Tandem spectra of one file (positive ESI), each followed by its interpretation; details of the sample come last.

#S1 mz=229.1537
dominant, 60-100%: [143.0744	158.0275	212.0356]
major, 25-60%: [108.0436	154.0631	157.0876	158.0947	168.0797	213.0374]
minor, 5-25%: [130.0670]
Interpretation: Ion formula probably C11H21N2O3+. May be an in-source fragment. Much of the strong signal is not assigned to this ion. RT = 144 s

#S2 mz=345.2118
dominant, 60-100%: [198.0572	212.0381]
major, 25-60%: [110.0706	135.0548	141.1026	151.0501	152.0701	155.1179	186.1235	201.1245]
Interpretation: Likely formula C15H28N4O5 ([M+H]+, ion C15H29N4O5+). A better scan would help confirm this. RT = 145 s.
Fragment ions: 110.0706 C5H8N3+; 135.0548 C7H7N2O+; 141.1026 C7H13N2O+; 151.0501 C7H7N2O2+; 152.0701 C8H10NO2+; 155.1179 C8H15N2O+; 186.1235 C8H16N3O2+; 201.1245 C12H15N3+•
Possible structures for C15H28N4O5 [M+H]+ (probability): 15% Asn-Val-Leu, CC(C)CC(NC(=O)C(NC(=O)C(N)CC(N)=O)C(C)C)C(=O)O; 4% Asn-Val-Ile, CCC(C)C(NC(=O)C(NC(=O)C(N)CC(N)=O)C(C)C)C(=O)O; 81% none of these

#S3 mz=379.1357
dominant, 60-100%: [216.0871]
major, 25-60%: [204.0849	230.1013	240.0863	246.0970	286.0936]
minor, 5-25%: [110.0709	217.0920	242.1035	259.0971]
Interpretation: Likely formula C15H18N6O6 ([M+H]+, ion C15H19N6O6+). A better scan would help confirm this. RT = 147 s.
Fragment ions: 110.0709 C5H8N3+; 230.1013 C10H16NO5+; 286.0936 C13H12N5O3+ (C2H7NO3 lost)
Possible structures for C15H18N6O6 [M+H]+ (probability): 18% COC(=O)NC(C(=O)O)C(O)Cc1c(C)nc2n(C)c3nc[nH]c3c(=O)n12 (in silico); 82% none of these

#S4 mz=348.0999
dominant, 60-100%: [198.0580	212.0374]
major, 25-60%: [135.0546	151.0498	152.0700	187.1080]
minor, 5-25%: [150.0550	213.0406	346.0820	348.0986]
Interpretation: No annotation. RT = 148 s

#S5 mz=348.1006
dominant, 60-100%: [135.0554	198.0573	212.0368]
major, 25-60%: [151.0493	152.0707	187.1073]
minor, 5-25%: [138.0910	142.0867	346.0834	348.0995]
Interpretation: Tentative formulas, best first: C16H18N3O4S+ (89% of fragment height). Top candidate: [M+H]+ of C16H17N3O4S. If C16H18N3O4S+: assigned ions: 212.0368 C9H10NO3S+, 198.0573 C9H12NO2S+, 152.0707 C8H10NO2+, 151.0493 C7H7N2O2+, 142.0867 C7H12NO2+, 138.0910 C8H12NO+, 135.0554 C7H7N2O+. RT = 149 s

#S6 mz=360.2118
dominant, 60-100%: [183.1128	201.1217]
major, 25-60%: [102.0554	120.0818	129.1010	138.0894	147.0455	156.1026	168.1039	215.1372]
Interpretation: Ion formula probably C16H30N3O6+. A better scan would help confirm this. RT = 150 s

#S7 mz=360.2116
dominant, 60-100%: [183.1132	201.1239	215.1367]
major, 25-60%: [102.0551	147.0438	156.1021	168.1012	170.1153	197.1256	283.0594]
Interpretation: Ion formula probably C16H30N3O6+. A better scan would help confirm this. RT = 152 s

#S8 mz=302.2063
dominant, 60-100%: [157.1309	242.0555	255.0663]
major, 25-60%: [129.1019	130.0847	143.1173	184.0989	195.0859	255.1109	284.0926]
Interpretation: Ion formula probably C14H28N3O4+. A better scan would help confirm this. Much of the strong signal is not assigned to this ion. RT = 157 s

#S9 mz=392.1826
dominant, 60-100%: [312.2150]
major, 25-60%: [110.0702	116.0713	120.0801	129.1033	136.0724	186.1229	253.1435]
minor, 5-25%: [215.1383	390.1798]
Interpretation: Losses from the precursor: HPO3 to 312.2150. Small ions: 120.0801 C8H10N+, 116.0713 C5H10NO2+. RT = 159 s

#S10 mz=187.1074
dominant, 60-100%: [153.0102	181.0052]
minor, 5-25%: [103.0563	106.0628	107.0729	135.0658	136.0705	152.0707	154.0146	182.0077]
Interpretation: Ion formula probably C8H15N2O3+. Much of the strong signal is not assigned to this ion. RT = 161 s

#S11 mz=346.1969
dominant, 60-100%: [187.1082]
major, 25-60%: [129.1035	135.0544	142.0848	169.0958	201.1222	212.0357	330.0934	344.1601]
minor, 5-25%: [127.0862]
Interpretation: Ion formula probably C15H28N3O6+. A better scan would help confirm this. RT = 163 s

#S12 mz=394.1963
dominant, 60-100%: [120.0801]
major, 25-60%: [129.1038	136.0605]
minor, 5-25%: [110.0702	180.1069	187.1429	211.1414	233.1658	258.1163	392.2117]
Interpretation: Likely formula C19H27N3O6 ([M+H]+, ion C19H28N3O6+). A better scan would help confirm this. RT = 163 s.
Fragment ions: 110.0702 C5H8N3+; 120.0801 C8H10N+; 136.0605 C4H10NO4+; 187.1429 C9H19N2O2+; 233.1658 C14H21N2O+; 258.1163 C18H14N2+•
Possible structures for C19H27N3O6 [M+H]+ (probability): 6% Leu-Phe-Asp, CC(C)CC(N)C(=O)NC(Cc1ccccc1)C(=O)NC(CC(=O)O)C(=O)O; 4% Phe-Leu-Asp, CC(C)CC(NC(=O)C(N)Cc1ccccc1)C(=O)NC(CC(=O)O)C(=O)O; 3% Phe-Glu-Val, CC(C)C(NC(=O)C(CCC(=O)O)NC(=O)C(N)Cc1ccccc1)C(=O)O; 3% Phe-Ile-Asp, CCC(C)C(NC(=O)C(N)Cc1ccccc1)C(=O)NC(CC(=O)O)C(=O)O; 84% none of these

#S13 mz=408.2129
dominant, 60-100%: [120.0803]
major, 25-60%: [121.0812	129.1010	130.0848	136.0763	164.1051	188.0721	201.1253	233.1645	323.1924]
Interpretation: Small ions: 136.0763 C8H10NO+, 120.0803 C8H10N+. RT = 167 s

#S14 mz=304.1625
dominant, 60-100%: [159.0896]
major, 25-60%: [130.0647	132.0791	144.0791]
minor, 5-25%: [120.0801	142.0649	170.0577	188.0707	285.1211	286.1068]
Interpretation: Small ions: 120.0801 C8H10N+. RT = 169 s

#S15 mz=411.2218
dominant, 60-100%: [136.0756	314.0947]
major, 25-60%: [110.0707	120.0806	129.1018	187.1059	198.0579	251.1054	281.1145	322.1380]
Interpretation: Small ions: 120.0806 C8H10N+, 110.0707 C5H8N3+. RT = 185 s

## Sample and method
The study covers: Homo sapiens, Rattus norvegicus
Mass spectrometer: maXis
Preparation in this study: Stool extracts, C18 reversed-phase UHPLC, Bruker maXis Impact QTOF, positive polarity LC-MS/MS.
Material: stool
Method: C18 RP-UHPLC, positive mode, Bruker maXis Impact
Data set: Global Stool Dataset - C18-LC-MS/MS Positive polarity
